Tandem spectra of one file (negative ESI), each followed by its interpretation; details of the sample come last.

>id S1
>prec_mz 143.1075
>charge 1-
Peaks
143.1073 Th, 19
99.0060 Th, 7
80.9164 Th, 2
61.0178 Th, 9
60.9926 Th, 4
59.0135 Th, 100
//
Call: Likely formula C8H16O2 ([M-H]-, ion C8H15O2-). A better scan would help confirm this. RT = 7.7 min Energy setting: 35.
Ranked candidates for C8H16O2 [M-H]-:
0.27 octanoate, CCCCCCCC(=O)O
0.03 Hexyl acetate, CCCCCCOC(C)=O
0.70 other
Fragment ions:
59.0135 = C2H3O2- (loss of C6H12)
143.1073 = C8H15O2- (precursor)

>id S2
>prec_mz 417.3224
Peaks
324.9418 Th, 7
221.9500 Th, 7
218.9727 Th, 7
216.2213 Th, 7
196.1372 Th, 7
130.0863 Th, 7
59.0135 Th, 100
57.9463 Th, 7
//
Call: Tentative composition C23H45O6-. RT = 7.8 min Energy setting: 35.
Fragment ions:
59.0135 = C2H3O2-

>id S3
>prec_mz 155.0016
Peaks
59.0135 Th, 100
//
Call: Tentative composition C3H7O5S-. This spectrum alone may not be enough to confirm it. RT = 7.7 min Energy setting: 35.
Ranked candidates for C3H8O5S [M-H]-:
0.45 LLQ, O=S(=O)(O)CC(O)CO
0.03 2,2-dihydroxypropane-1-sulfonic acid, CC(O)(O)CS(=O)(=O)O
0.52 other
Fragment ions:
59.0135 = C2H3O2- (loss of CH4O3S)

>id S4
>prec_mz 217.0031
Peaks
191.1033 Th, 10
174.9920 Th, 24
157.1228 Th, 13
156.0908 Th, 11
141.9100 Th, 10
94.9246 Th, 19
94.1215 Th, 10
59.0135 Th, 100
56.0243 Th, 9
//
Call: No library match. Ranked ion formulas (unconfirmed): C4H11O6P2-, score 0.14. Neutral losses: C2H2O to 174.9920. RT = 7.7 min Energy setting: 35.

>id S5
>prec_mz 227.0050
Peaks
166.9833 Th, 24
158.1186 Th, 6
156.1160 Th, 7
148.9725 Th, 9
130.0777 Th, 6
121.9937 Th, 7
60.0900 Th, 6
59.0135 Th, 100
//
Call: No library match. Ranked ion formulas (unconfirmed): C6H11O5S2-, score 0.08. The spectrum may be mixed. RT = 7.8 min Energy setting: 35.

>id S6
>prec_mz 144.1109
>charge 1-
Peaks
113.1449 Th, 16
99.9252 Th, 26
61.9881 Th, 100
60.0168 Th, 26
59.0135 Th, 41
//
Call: Tentative composition C8H15O2-. The selected precursor is its M+1 isotope peak. RT = 7.8 min Energy setting: 35.

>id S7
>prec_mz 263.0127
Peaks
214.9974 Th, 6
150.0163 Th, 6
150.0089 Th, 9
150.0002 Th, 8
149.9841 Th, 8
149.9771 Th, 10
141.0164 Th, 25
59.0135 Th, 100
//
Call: Likely salt cluster ion: C6H10O7Na3-. The spectrum may be mixed. RT = 7.7 min Energy setting: 35.

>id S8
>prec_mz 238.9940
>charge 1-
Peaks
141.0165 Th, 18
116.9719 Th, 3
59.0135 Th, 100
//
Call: Likely salt cluster ion: C4H9O8PNa-. RT = 7.7 min Energy setting: 35.

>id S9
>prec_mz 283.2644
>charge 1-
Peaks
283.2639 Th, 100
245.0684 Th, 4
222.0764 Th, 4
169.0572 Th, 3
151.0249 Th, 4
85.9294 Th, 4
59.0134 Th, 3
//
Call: Tentative composition C18H35O2-. RT = 7.8 min Energy setting: 35.

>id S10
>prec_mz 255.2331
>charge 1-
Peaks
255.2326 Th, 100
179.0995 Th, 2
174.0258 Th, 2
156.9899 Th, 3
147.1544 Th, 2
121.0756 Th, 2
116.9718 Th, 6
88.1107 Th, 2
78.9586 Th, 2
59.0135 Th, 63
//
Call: Likely formula C16H32O2 ([M-H]-, ion C16H31O2-). A better scan would help confirm this. RT = 7.7 min Energy setting: 35.
Ranked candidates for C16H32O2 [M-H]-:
0.11 Tetradecyl acetate, CCCCCCCCCCCCCCOC(C)=O
0.04 tetradecan-2-yl acetate, CCCCCCCCCCCCC(C)OC(C)=O
0.85 other
Fragment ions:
59.0135 = C2H3O2-
255.2326 = C16H31O2- (precursor)

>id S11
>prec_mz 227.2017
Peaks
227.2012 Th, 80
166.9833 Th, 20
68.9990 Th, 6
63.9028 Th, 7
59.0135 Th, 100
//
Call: Likely formula C14H28O2 ([M-H]-, ion C14H27O2-). RT = 7.7 min Energy setting: 35.
Ranked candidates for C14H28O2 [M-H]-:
0.25 Dodecyl acetate, CCCCCCCCCCCCOC(C)=O
0.75 other
Fragment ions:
59.0135 = C2H3O2-
227.2012 = C14H27O2- (precursor)

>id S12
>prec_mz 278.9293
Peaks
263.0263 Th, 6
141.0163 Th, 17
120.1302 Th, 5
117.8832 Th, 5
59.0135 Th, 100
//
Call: Likely salt cluster ion: C4H6O8ClNaK-. A better scan would help confirm this. The spectrum may be mixed. RT = 7.7 min Energy setting: 35.

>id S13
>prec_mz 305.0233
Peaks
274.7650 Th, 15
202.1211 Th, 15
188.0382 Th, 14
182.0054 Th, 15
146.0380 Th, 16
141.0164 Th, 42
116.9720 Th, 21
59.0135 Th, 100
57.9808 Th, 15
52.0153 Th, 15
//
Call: Likely salt cluster ion: C8H12O8Na3-. A better scan would help confirm this. RT = 7.7 min Energy setting: 35.

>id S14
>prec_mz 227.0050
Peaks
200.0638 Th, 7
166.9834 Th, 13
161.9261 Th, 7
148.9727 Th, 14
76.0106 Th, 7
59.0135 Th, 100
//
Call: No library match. Ranked ion formulas (unconfirmed): C6H11O5S2-, score 0.43. The spectrum may be mixed. RT = 7.7 min Energy setting: 35.

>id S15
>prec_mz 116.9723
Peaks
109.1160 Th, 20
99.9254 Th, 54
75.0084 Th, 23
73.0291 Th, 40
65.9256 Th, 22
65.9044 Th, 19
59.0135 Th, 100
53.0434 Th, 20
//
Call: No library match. Formula: undetermined. RT = 7.7 min Energy setting: 35.

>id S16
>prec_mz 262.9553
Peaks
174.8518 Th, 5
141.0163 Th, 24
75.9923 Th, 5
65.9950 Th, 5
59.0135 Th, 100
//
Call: Likely salt cluster ion: C4H4O6ClF3Na-. RT = 7.7 min Energy setting: 35.

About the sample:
Organism or sample type: Vibrio cholerae
MS platform: Thermo Fusion Orbitrap
Method: hilic neg
Strain: N16961 background
Material: bacterial cells
Data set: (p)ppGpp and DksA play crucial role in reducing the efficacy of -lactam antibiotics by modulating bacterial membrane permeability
